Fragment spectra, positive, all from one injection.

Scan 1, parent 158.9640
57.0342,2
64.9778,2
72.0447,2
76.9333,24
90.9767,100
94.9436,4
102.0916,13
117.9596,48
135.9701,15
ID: Reads as inorganic or metal-containing ion. Eluted at 7.5 min.

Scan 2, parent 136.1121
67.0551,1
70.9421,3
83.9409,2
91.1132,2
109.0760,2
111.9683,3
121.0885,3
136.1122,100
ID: The ion is C9H14N+. Eluted at 7.3 min.

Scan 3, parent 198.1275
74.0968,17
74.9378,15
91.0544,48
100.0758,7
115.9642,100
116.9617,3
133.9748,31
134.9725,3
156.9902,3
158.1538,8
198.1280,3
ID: The ion is C14H16N+. Some main peaks are unassigned, so the spectrum may be mixed. Eluted at 7.4 min.

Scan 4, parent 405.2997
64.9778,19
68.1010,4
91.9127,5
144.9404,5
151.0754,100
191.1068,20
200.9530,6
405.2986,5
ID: Tentatively 11'-Carboxy-gamma-chromanol, Cc1c(O)cc2c(c1C)OC(C)(CCCC(C)CCCC(C)CCC(=O)O)CC2 or a related isomer (C25H40O4, [M+H]+). Eluted at 7.4 min.
Chance of each structure for C25H40O4 [M+H]+: 11'-Carboxy-gamma-chromanol, Cc1c(O)cc2c(c1C)OC(C)(CCCC(C)CCCC(C)CCC(=O)O)CC2: 0.42; not listed: 0.58
Fragment ions: 405.2986 C25H41O4+ (precursor); 191.1068 C12H15O2+; 151.0754 C9H11O2+

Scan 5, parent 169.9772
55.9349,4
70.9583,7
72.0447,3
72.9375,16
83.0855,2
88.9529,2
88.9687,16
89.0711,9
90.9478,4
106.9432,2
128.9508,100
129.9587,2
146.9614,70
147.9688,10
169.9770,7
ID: Reads as inorganic or metal-containing ion. Eluted at 7.4 min.

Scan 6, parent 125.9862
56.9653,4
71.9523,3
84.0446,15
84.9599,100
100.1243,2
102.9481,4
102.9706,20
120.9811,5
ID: Likely calcium adduct ion: CaC3H4NO2+. Eluted at 7.5 min.

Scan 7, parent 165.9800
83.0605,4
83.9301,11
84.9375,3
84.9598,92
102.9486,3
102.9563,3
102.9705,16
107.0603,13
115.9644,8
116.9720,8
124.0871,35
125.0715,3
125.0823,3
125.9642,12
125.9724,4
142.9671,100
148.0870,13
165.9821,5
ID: Reads as inorganic or metal-containing ion. A better scan would help confirm this. Eluted at 7.6 min.

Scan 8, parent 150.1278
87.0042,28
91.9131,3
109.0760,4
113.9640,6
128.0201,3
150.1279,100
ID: Tentative composition C10H16N+. Eluted at 7.3 min.

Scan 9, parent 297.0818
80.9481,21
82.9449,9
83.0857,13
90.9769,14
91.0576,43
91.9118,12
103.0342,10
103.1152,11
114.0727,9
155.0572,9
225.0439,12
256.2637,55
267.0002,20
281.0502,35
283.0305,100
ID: Reads as metal adduct ion. A better scan would help confirm this. Eluted at 7.6 min.

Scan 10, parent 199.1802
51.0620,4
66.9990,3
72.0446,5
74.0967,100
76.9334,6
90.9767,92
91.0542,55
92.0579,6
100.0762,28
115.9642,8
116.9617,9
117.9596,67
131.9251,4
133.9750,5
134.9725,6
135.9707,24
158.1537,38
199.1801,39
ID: Tentative composition C11H23N2O+. Likely class: Organic carbonic acids and derivatives. Eluted at 7.5 min.
Fragment ions: 199.1801 C11H23N2O+ (precursor); 158.1537 C9H20NO+ loss of C2H3N; 100.0762 C5H10NO+ loss of C6H13N; 91.0542 C7H7+; 74.0967 C4H12N+; 72.0446 C3H6NO+

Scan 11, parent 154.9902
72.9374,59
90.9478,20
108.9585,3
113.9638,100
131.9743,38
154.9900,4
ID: Reads as inorganic or metal-containing ion. Eluted at 7.5 min.

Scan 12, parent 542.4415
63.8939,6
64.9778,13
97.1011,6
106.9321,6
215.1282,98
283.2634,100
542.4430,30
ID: Tentative composition C31H60NO6+. Eluted at 7.3 min.
Chance of each structure for C31H60NO6 [M]+: CCCCCCCCCCCCCCCC(=O)OCC[N+](C)(C)CCOC(=O)CCCCCCCC(=O)O (in silico): 0.15; not listed: 0.85
Fragment ions: 542.4430 C31H60NO6+ (precursor); 283.2634 C18H35O2+; 215.1282 C11H19O4+; 97.1011 C7H13+

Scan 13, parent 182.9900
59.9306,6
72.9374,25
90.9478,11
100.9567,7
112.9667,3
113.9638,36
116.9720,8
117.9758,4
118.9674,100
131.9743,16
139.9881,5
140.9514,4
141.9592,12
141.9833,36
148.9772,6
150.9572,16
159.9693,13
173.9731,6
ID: Reads as inorganic or metal-containing ion. Eluted at 7.4 min.

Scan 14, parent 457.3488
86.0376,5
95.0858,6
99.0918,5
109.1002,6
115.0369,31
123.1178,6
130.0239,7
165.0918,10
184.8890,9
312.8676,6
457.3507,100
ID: Small ions: 165.0918 C10H13O2+, 99.0918 C5H11N2+, 95.0858 C7H11+. No formula scored well. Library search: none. Eluted at 7.6 min.

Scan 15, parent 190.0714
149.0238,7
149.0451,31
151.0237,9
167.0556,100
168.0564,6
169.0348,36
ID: Reads as siloxane background ion. Eluted at 7.6 min.

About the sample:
Organism or sample type: Rattus norvegicus
MS platform: Q Exactive
Preparation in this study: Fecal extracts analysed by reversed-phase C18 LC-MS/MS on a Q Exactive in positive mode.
Setting: normal light-dark cycle
Treatment: control diet
Material: feces
Title: ONR Primary - Rat - fecal
Keywords: ONR, Stool, metabolomics, sleep, GNPS
